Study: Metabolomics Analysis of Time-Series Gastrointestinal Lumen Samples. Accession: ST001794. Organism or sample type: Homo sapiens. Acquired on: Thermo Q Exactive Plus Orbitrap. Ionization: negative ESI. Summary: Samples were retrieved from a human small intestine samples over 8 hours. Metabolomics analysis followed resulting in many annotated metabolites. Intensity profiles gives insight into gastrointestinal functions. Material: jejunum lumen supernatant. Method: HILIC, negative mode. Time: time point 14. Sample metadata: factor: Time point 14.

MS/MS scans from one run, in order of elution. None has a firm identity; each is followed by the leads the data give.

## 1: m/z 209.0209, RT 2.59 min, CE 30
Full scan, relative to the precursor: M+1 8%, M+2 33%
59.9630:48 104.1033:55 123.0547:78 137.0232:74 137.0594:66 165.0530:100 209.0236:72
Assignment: Tentative composition C7H10ClO5-. This ion alone may not settle the call.

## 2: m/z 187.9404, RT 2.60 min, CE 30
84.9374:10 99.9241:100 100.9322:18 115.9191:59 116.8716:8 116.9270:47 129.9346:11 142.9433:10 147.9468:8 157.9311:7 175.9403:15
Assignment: Likely inorganic or metal-containing ion.

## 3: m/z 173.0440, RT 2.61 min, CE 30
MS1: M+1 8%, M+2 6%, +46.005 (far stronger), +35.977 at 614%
59.0124:5[C2H3O2-] 67.0172:9[C4H3O-] 71.0122:10[C3H3O2-] 85.0279:2[C4H5O2-] 93.0329:57[C6H5O-] 111.0068:4[C5H3O3-] 111.0438:17[C6H7O2-] 130.0630:2 136.8616:4 173.0440:100[C7H9O5- precursor]
Assignment: [M-H]- of C7H10O5; a weak lead is shikimic acid, O=C(O)C1=CC(O)C(O)C(O)C1 or something close to it.
Candidates for C7H10O5 [M-H]-, with the chance of each: 32% shikimic acid, O=C(O)C1=CC(O)C(O)C(O)C1; 8% 4,5,6-trihydroxycyclohex-2-ene-1-carboxylic acid, O=C(O)C1C=CC(O)C(O)C1O; 60% not listed
